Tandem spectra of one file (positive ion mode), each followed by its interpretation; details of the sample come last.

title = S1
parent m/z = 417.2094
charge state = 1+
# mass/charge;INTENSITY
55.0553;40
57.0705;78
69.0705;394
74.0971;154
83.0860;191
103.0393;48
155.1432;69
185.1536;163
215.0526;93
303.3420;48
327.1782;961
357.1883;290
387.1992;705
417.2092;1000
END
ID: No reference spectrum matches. No confident formula. Mass differences fit CH2O to 387.1992, C2H4O2 to 357.1883. Fragments with one fitting formula: 155.1432 C10H19O+, 103.0393 C4H7O3+, 83.0860 C6H11+, 74.0971 C4H12N+, 69.0705 C5H9+, 57.0705 C4H9+. RT = 605 s

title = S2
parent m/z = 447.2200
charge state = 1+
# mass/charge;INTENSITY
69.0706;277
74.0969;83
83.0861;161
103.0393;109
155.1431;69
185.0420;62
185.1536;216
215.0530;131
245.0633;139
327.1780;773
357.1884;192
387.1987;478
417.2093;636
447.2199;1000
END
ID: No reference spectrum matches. No confident formula. Fragments with one fitting formula: 155.1431 C10H19O+, 103.0393 C4H7O3+, 83.0861 C6H11+, 74.0969 C4H12N+, 69.0706 C5H9+. RT = 606 s

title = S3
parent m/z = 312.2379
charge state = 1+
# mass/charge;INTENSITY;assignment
57.0706;133;C4H9+
67.0550;33;
74.0970;1000;
81.0708;33;
END
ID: Ion formula probably C14H34NO6+. This spectrum alone may not be enough to confirm it. RT = 606 s

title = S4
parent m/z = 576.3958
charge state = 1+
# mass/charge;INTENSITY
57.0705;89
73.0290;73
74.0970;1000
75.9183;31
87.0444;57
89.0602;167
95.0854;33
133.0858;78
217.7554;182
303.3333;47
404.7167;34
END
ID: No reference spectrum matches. No confident formula. Fragments with one fitting formula: 89.0602 C4H9O2+, 87.0444 C4H7O2+, 74.0970 C4H12N+, 73.0290 C3H5O2+, 57.0705 C4H9+. Commonly read as 89.0602 (polyethylene glycol unit), though other structures fit. RT = 606 s

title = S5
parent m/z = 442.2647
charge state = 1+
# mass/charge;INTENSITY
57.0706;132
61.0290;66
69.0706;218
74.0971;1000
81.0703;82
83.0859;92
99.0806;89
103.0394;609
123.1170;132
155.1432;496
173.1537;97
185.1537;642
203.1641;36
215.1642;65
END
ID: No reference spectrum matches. Tentative formulas, best first: C19H40NO10+ (score 0.89, explains 82%). If C19H40NO10+: peaks explained: 215.1642 C12H23O3+, 185.1537 C11H21O2+, 173.1537 C10H21O2+, 155.1432 C10H19O+, 123.1170 C9H15+, 103.0394 C4H7O3+, 99.0806 C6H11O+, 83.0859 C6H11+, 81.0703 C6H9+, 69.0706 C5H9+, 61.0290 C2H5O2+, 57.0706 C4H9+. RT = 606 s

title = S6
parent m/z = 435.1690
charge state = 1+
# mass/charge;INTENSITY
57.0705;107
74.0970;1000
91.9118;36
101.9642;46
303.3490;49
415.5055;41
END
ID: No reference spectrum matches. No confident formula. Fragments with one fitting formula: 74.0970 C4H12N+, 57.0705 C4H9+. RT = 607 s

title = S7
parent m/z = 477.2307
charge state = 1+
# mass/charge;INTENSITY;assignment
69.0705;200;C5H9+
74.0971;255;
83.0860;89;C6H11+
103.0393;139;C4H7O3+
185.1538;172;C11H21O2+
215.0518;165;
245.0640;169;C8H14NaO7+
275.0735;87;
327.1777;708;
357.1888;134;C16H30NaO7+
387.1998;330;C17H32NaO8+
417.2097;485;C18H34NaO9+
447.2196;525;
477.2302;1000;precursor
END
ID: Ion formula probably C20H38NaO11+. RT = 607 s

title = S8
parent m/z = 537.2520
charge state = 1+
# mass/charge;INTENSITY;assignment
69.0705;287;C5H9+
103.0395;310;C4H7O3+
185.1536;189;C11H21O2+
215.0522;164;
245.0627;261;
275.0733;225;
305.0837;126;
327.1774;580;
387.1990;194;C17H32NaO8+
417.2114;362;C18H34NaO9+
447.2219;441;C19H36NaO10+
477.2310;515;C20H38NaO11+
507.2410;454;
537.2520;1000;precursor
END
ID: Ion formula probably C22H42NaO13+. RT = 608 s

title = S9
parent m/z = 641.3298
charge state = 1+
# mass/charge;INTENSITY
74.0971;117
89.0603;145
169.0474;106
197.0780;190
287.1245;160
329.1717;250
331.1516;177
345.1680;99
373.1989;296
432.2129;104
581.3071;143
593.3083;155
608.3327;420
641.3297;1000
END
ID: Ion formula probably C34H50NaO10+. RT = 610 s

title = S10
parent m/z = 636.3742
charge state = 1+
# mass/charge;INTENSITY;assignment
57.0706;221;C4H9+
73.0290;169;C3H5O2+
74.0970;338;
87.0445;179;C4H7O2+
89.0601;205;
121.0652;122;C8H9O+
149.0958;103;C10H13O+
161.0601;408;C10H9O2+
163.0752;126;C10H11O2+
177.0552;104;C10H9O3+
177.1274;641;C12H17O+
191.1065;236;C12H15O2+
217.1225;1000;C14H17O2+
219.1382;93;C14H19O2+
END
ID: Ion formula probably C34H54NO10+. RT = 610 s

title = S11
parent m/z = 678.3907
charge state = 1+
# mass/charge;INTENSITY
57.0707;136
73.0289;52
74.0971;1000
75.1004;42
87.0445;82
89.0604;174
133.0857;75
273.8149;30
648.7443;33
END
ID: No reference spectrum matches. Tentative formulas, best first: C29H60NO16+ (score 0.27, explains 58%). Fragments with one fitting formula: 89.0604 C4H9O2+, 87.0445 C4H7O2+, 74.0971 C4H12N+, 73.0289 C3H5O2+. Commonly read as 89.0604 (polyethylene glycol unit), though other structures fit. RT = 611 s

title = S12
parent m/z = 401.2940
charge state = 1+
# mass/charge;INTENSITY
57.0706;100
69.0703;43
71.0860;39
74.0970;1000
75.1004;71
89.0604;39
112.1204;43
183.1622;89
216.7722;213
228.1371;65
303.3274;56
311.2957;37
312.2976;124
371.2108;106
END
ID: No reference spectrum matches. No confident formula. Fragments with one fitting formula: 74.0970 C4H12N+, 57.0706 C4H9+. RT = 612 s

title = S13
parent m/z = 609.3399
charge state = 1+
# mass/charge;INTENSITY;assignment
50.9635;25;
74.0970;128;
87.0446;53;C4H7O2+
89.0602;220;
123.0058;29;C4H4NaO3+
133.0866;45;
224.2026;26;
252.0393;30;C13H9NaO4+•
303.3450;30;
509.1196;32;
609.3392;1000;precursor
END
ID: Ion formula probably C34H50NaO8+. RT = 612 s

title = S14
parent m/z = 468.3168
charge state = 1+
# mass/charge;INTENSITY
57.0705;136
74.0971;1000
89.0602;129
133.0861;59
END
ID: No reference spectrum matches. Tentative formulas, best first: C22H46NO9+ (score 0.89, explains 81%). If C22H46NO9+: assigned ions: 133.0861 C6H13O3+, 89.0602 C4H9O2+, 57.0705 C4H9+. RT = 612 s

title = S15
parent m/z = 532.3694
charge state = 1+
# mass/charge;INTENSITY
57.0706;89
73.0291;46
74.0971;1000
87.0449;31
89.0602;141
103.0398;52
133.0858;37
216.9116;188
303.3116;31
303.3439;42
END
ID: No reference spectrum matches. No confident formula. Fragments with one fitting formula: 103.0398 C4H7O3+, 89.0602 C4H9O2+, 74.0971 C4H12N+, 57.0706 C4H9+. RT = 613 s

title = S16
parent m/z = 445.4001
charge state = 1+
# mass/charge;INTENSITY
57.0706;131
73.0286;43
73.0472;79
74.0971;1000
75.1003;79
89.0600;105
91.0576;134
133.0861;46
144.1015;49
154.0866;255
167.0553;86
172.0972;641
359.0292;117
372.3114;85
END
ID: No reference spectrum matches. Tentative formulas, best first: C25H53N2O4+ (score 0.69, explains 62%). If C25H53N2O4+: peaks explained: 372.3114 C21H42NO4+, 172.0972 C8H14NO3+, 154.0866 C8H12NO2+, 144.1015 C7H14NO2+, 74.0971 C4H12N+, 73.0286 C3H5O2+, 57.0706 C4H9+. RT = 613 s

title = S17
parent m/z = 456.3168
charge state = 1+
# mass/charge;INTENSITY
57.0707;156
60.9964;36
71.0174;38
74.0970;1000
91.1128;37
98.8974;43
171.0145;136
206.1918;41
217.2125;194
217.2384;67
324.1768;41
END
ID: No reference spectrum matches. Tentative formulas, best first: C21H46NO9+ (score 0.25, explains 37%). Fragments with one fitting formula: 74.0970 C4H12N+. RT = 614 s

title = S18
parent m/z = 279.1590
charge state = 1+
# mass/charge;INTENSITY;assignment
57.0706;195;C4H9+
149.0234;1000;C8H5O3+
201.0463;38;
219.0571;134;
END
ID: Likely formula C16H22O4 ([M+H]+, ion C16H23O4+). Class: Benzene and substituted derivatives. RT = 615 s.
Structure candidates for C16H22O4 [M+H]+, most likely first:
- Dibutyl phthalate, CCCCOC(=O)c1ccccc1C(=O)OCCCC: 0.30
- Diisobutyl phthalate, CC(C)COC(=O)c1ccccc1C(=O)OCC(C)C: 0.06
- something else: 0.64

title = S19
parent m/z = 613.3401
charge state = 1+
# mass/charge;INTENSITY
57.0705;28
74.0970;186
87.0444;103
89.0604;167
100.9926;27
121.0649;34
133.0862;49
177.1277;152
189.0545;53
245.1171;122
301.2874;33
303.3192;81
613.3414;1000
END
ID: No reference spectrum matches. No confident formula. Fragments with one fitting formula: 133.0862 C6H13O3+, 121.0649 C8H9O+, 89.0604 C4H9O2+, 87.0444 C4H7O2+, 74.0970 C4H12N+, 57.0705 C4H9+. Commonly read as 133.0862 (polyethylene glycol unit), 89.0604 (polyethylene glycol unit), though other structures fit. RT = 616 s

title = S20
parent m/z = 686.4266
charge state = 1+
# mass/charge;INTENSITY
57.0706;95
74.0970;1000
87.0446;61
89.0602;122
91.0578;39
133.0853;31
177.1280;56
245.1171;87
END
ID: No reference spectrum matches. No confident formula. Fragments with one fitting formula: 89.0602 C4H9O2+, 87.0446 C4H7O2+, 74.0970 C4H12N+. RT = 616 s

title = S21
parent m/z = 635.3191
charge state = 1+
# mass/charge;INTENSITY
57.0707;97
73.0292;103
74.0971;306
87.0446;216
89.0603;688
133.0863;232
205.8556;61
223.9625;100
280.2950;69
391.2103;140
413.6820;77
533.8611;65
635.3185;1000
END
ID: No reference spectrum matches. No confident formula. Fragments with one fitting formula: 133.0863 C6H13O3+, 89.0603 C4H9O2+, 87.0446 C4H7O2+, 74.0971 C4H12N+. Commonly read as 133.0863 (polyethylene glycol unit), 89.0603 (polyethylene glycol unit), though other structures fit. RT = 616 s

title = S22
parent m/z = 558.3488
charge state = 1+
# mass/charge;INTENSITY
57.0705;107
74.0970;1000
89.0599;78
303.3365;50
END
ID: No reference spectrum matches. Tentative formulas, best first: C25H52NO12+ (score 0.54, explains 75%). If C25H52NO12+: fragments: 89.0599 C4H9O2+, 57.0705 C4H9+. RT = 617 s

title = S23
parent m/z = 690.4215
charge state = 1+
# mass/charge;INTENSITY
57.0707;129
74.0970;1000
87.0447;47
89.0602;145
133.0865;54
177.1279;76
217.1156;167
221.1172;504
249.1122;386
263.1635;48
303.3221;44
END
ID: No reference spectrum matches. No confident formula. Fragments with one fitting formula: 133.0865 C6H13O3+, 89.0602 C4H9O2+, 74.0970 C4H12N+. RT = 618 s

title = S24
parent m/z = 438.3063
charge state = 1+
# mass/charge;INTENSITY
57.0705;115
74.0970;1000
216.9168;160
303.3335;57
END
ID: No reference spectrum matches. Tentative formulas, best first: C21H44NO8+ (score 0.45, explains 63%). Fragments with one fitting formula: 74.0970 C4H12N+, 57.0705 C4H9+. RT = 619 s

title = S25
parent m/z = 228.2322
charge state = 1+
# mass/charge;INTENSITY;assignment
57.0705;74;C4H9+
69.0704;48;C5H9+
71.0860;53;C5H11+
81.0703;55;C6H9+
83.0860;68;C6H11+
88.0763;148;C4H10NO+
95.0861;136;C7H11+
97.1017;38;C7H13+
102.0918;59;C5H12NO+
109.1014;63;C8H13+
175.1478;46;
216.7887;48;
216.8153;58;
228.2322;1000;precursor
END
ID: [M+H]+ of C14H29NO; a weak lead is Tetradecanamide, CCCCCCCCCCCCCC(N)=O or something close to it. RT = 619 s.
Structure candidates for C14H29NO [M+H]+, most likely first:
- Tetradecanamide, CCCCCCCCCCCCCC(N)=O: 0.63
- something else: 0.37

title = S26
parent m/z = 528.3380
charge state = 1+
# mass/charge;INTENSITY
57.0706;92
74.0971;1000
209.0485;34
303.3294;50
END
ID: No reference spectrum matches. Tentative formulas, best first: C24H50NO11+ (score 0.41, explains 64%). Fragments with one fitting formula: 74.0971 C4H12N+. RT = 619 s

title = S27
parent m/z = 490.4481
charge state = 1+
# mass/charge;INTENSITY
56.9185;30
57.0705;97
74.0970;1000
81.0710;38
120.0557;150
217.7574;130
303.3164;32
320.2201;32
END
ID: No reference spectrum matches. Tentative formulas, best first: C28H60NO5+ (score 0.27, explains 42%). Fragments with one fitting formula: 120.0557 C6H6N3+, 74.0970 C4H12N+, 57.0705 C4H9+. RT = 620 s

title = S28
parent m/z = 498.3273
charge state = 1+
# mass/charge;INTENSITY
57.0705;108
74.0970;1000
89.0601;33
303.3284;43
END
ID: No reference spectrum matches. Tentative formulas, best first: C23H48NO10+ (score 0.68, explains 81%). Fragments with one fitting formula: 74.0970 C4H12N+, 57.0705 C4H9+. RT = 620 s

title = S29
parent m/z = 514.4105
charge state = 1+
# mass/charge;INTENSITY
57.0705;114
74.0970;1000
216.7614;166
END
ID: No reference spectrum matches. Tentative formulas, best first: C29H56NO6+ (score 0.74, explains 54%). If C29H56NO6+: peaks explained: 74.0970 C4H12N+, 57.0705 C4H9+. RT = 620 s

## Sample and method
Mass spectrometer: Q Exactive HF
Study design: Exo-metabolomics of culture supernatant from iron oxidizing bacteria, compared with medium blanks. Supernatants were solid phase extracted and analysed by untargeted LC-MS/MS.
This injection: run type: blank
Project: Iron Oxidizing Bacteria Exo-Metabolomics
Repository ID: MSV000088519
